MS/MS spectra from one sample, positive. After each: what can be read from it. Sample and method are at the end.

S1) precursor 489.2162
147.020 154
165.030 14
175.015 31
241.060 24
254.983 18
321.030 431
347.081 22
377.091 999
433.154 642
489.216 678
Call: Tentative composition C23H39O7P2+. This ion alone may not settle the call. (p = 0.76). Observed at 2.1 min.
Assigned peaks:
147.020: C5H8O3P+
321.030: C11H15O7P2+ (C12H24 lost)
377.091: C15H23O7P2+ (C8H16 lost)
433.154: C19H31O7P2+ (C4H8 lost)
489.216: C23H39O7P2+ (precursor)

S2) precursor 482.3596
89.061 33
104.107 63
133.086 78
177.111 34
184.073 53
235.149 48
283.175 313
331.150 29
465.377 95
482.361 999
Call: Tentative composition C24H53NO6P+. Observed at 1.9 min.

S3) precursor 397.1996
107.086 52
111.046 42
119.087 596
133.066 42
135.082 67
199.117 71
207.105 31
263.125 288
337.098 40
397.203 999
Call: The ion is C24H29O5+. A better scan would help confirm this. Observed at 2.1 min.

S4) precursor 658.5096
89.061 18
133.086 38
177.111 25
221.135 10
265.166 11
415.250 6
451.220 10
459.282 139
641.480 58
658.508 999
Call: Ion C33H72NO11+, likely [M+NH4]+ of C33H68O11; structure open. (p = 0.70). Observed at 2.0 min.
Possible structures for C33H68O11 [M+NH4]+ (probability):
CCCCCCCCCCCC(C)OCCOCCOCCOCCOCCOCCOCCOCCOCCOCCO, p=0.28
C13-Alcohol-10-ethoxylate, CCCCCCCCCCCCCOCCOCCOCCOCCOCCOCCOCCOCCOCCOCCO, p=0.10
something else, p=0.62
Assigned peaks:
89.061: C4H9O2+
133.086: C6H13O3+
177.111: C8H17O4+
265.166: C12H25O6+
459.282: C20H43O11+ (C13H29N lost)
641.480: C33H69O11+ (NH3 lost)
658.508: C33H72NO11+ (precursor)

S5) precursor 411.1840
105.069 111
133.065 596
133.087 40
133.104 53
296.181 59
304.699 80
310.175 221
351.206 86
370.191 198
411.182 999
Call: Tentative composition C24H27O6+. (p = 0.59). Observed at 2.1 min.
Possible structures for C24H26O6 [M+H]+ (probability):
Cc1cc(C)cc(C(=O)OC2COC3C(OC(=O)c4cc(C)cc(C)c4)COC23)c1 (in silico), p=0.14
something else, p=0.86
Assigned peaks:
105.069: C8H9+
133.065: C9H9O+
411.182: C24H27O6+ (precursor)

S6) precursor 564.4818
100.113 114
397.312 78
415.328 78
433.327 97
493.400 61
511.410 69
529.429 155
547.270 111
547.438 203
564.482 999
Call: Small ions: 100.113 C6H14N+. Tentative formulas, best first: C35H66NO2S+ (score 0.44, explains 48%). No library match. Observed at 2.1 min.

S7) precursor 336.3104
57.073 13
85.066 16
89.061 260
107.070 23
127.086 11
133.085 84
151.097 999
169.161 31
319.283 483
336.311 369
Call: Likely Triethylene Glycol Monododecyl Ether, CCCCCCCCCCCCOCCOCCOCCO or a close isomer (C18H38O4, [M+NH4]+). Likely class: Organooxygen compounds. (p = 0.80). Observed at 1.8 min.
Possible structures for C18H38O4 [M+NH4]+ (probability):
Triethylene Glycol Monododecyl Ether, CCCCCCCCCCCCOCCOCCOCCO, p=0.80
2-[2-[2-(10-methylundecoxy)ethoxy]ethoxy]ethanol, CC(C)CCCCCCCCCOCCOCCOCCO, p=0.03
something else, p=0.17
Assigned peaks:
151.097: C6H15O4+ (C12H27N lost)
319.283: C18H39O4+ (NH3 lost)
336.311: C18H42NO4+ (precursor)

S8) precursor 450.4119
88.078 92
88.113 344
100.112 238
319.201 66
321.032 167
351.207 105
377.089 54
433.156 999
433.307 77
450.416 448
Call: Small ions: 100.112 C6H14N+, 88.113 C5H14N+. Formula: undetermined. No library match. Observed at 1.8 min.

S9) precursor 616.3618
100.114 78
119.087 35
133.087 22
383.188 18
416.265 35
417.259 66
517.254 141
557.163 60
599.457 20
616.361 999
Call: Small ions: 119.087 C9H11+. Formula: undetermined. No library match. Observed at 1.9 min.

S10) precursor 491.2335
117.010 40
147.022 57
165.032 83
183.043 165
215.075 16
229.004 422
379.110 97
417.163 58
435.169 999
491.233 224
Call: Tentative composition C23H41O7P2+. (p = 0.59). Observed at 1.9 min.
Assigned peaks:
165.032: C5H10O4P+
379.110: C15H25O7P2+ (C8H16 lost)
417.163: C19H31O6P2+ (C4H10O lost)
435.169: C19H33O7P2+ (C4H8 lost)
491.233: C23H41O7P2+ (precursor)

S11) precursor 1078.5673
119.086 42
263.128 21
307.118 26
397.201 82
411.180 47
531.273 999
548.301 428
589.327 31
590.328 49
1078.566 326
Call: Tentative composition C66H80NO12+. This ion alone may not settle the call. Some main peaks are unassigned, so the spectrum may be mixed. Observed at 2.1 min.

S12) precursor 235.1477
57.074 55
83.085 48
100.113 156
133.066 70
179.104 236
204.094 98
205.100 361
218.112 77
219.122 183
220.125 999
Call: Tentative composition C18H19+. (p = 0.70). Observed at 1.9 min.
Assigned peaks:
83.085: C6H11+ (C12H8 lost)
205.100: C16H13+ (C2H6 lost)

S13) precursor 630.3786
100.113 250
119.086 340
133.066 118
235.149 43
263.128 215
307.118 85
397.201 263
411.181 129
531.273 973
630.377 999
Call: Small ions: 119.086 C9H11+, 100.113 C6H14N+. Tentative formulas, best first: C39H52NO6+ (score 0.09, explains 95%). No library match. Observed at 2.1 min.

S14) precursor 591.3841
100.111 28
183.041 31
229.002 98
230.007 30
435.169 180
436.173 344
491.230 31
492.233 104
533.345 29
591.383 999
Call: Tentative composition C29H60KO9+. This ion alone may not settle the call. Observed at 1.9 min.

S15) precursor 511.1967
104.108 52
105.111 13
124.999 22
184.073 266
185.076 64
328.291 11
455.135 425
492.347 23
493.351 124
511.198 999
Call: Losses from the precursor: C4H8 to 455.135. Small ions: 104.108 C5H14NO+. Formula: undetermined. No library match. Observed at 2.1 min.

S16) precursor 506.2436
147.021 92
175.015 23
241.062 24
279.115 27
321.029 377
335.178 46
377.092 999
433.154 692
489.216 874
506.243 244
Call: Ion C23H42NO7P2+, likely [M+NH4]+ of C23H38O7P2; structure open. (p = 0.81). Observed at 2.0 min.
Possible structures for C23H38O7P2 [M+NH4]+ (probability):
CC(C)(C)c1cc(C(C)(C)C)c(OP2OCC3(CO2)COP(=O)(O)OC3)c(C(C)(C)C)c1 (in silico), p=0.18
something else, p=0.82
Assigned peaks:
147.021: C5H8O3P+
321.029: C11H15O7P2+ (C12H27N lost)
335.178: C19H28O3P+ (C4H14NO4P lost)
377.092: C15H23O7P2+ (C8H19N lost)
433.154: C19H31O7P2+ (C4H11N lost)
489.216: C23H39O7P2+ (NH3 lost)
506.243: C23H42NO7P2+ (precursor)

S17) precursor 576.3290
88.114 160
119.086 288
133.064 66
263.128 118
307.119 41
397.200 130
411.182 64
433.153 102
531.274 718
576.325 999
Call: Losses from the precursor: C2H7N to 531.274. Small ions: 119.086 C9H11+. Tentative formulas, best first: C28H51NO9P+ (score 0.27, explains 86%). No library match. Observed at 2.1 min.

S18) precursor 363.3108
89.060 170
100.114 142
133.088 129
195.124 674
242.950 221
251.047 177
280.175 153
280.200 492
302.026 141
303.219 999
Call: Tentative composition C20H43O5+. A better scan would help confirm this. Observed at 1.8 min.

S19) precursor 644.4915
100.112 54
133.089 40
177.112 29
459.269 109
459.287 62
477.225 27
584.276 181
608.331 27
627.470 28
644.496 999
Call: Small ions: 100.112 C6H14N+. Formula: undetermined. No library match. Observed at 1.9 min.

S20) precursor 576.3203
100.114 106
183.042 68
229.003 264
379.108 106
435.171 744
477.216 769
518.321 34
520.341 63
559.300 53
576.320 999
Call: Tentative formulas, best first: C28H52NO7P2+ (score 0.86, explains 81%). Top candidate: [M+H]+ of C28H51NO7P2. Assuming C28H52NO7P2+: fragments: 559.300 C28H49O7P2+, 477.216 C22H39O7P2+, 435.171 C19H33O7P2+, 379.108 C15H25O7P2+, 229.003 C5H11O6P2+. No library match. Observed at 1.8 min.

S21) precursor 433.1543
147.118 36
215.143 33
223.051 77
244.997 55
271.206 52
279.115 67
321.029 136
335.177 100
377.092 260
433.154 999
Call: Ion C24H27NaO4P+, likely [M+Na]+ of C24H27O4P; structure open. This ion alone may not settle the call. (p = 0.71). Observed at 2.1 min.
Assigned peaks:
147.118: C11H15+
215.143: C15H19O+
244.997: C10H7NaO4P+ (C14H20 lost)
321.029: C16H11NaO4P+ (C8H16 lost)
377.092: C20H19NaO4P+ (C4H8 lost)
433.154: C24H27NaO4P+ (precursor)

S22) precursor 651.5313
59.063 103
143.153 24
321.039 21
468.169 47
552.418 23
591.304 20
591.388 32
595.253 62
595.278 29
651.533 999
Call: Tentative composition C38H71N2O6+. This ion alone may not settle the call. Observed at 1.9 min.

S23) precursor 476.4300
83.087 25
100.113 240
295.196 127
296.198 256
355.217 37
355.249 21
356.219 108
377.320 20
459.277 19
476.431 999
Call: Small ions: 100.113 C6H14N+, 83.087 C6H11+. Formula: undetermined. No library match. Observed at 2.2 min.

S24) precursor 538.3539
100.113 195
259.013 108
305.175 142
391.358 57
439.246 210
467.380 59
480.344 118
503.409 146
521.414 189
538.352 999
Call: Small ions: 100.113 C6H14N+. Formula: undetermined. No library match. Observed at 1.8 min.

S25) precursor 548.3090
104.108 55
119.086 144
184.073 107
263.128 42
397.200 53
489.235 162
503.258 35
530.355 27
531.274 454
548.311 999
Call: Losses from the precursor: C3H9N to 489.235. Small ions: 119.086 C9H11+, 104.108 C5H14NO+. Formula: undetermined. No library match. Observed at 1.9 min.

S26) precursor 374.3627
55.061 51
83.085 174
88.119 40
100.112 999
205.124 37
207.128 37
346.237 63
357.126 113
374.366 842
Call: Tentative composition C22H48NO3+. (p = 0.90). Observed at 1.9 min.
Possible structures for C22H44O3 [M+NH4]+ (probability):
Methyl 21-hydroxyheneicosanoate, COC(=O)CCCCCCCCCCCCCCCCCCCCO, p=0.12
22-hydroxydocosanoate, O=C(O)CCCCCCCCCCCCCCCCCCCCCO, p=0.08
something else, p=0.80
Assigned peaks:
83.085: C6H11+
100.112: C6H14N+
374.366: C22H48NO3+ (precursor)

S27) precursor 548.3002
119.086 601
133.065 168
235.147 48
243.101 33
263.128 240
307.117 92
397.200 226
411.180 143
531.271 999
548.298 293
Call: Ion C33H42NO6+, likely [M+NH4]+ of C33H38O6; structure open. (p = 0.90). Observed at 2.1 min.
Assigned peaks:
119.086: C9H11+
133.065: C9H9O+
235.147: C18H19+
263.128: C15H19O4+
307.117: C16H19O6+
397.200: C24H29O5+ (C9H13NO lost)
411.180: C24H27O6+ (C9H15N lost)
531.271: C33H39O6+ (NH3 lost)
548.298: C33H42NO6+ (precursor)

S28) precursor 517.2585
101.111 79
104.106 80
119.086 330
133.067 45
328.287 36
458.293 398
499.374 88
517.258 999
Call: Small ions: 119.086 C9H11+, 104.106 C5H14NO+. Often a marker: 104.106 (choline); isomers are possible. Formula: undetermined. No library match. Observed at 1.9 min.

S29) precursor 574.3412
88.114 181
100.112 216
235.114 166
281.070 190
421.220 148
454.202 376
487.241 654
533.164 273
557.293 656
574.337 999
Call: Small ions: 100.112 C6H14N+. Formula: undetermined. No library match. Observed at 2.1 min.

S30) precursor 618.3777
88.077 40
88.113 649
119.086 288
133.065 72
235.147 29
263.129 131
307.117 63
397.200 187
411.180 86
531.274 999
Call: Small ions: 119.086 C9H11+, 88.113 C5H14N+. Tentative formulas, best first: C38H52NO6+ (score 0.21, explains 97%). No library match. Observed at 2.1 min.

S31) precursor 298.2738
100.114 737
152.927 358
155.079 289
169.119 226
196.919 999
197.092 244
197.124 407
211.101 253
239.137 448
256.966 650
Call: Small ions: 100.114 C6H14N+. Formula: undetermined. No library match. Observed at 1.9 min.

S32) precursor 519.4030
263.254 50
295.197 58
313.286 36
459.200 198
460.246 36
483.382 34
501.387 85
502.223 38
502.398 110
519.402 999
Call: Losses from the precursor: 2 H2O to 483.382. Formula: undetermined. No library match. Observed at 2.2 min.

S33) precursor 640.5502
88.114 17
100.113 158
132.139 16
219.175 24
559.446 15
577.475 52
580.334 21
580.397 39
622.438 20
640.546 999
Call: Small ions: 132.139 C7H18NO+, 100.113 C6H14N+. Tentative formulas, best first: C38H74NO6+ (score 0.26, explains 40%). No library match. Observed at 2.0 min.

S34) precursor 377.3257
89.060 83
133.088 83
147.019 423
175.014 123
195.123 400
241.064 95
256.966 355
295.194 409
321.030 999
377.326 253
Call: Tentative composition C21H45O5+. Observed at 2.1 min.

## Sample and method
Source: Homo sapiens
Sample: treatment: peak exercise; method: reversed-phase LC-MS, positive mode, QTOF; clinical group: scleroderma, low risk of PAH; material: plasma
Data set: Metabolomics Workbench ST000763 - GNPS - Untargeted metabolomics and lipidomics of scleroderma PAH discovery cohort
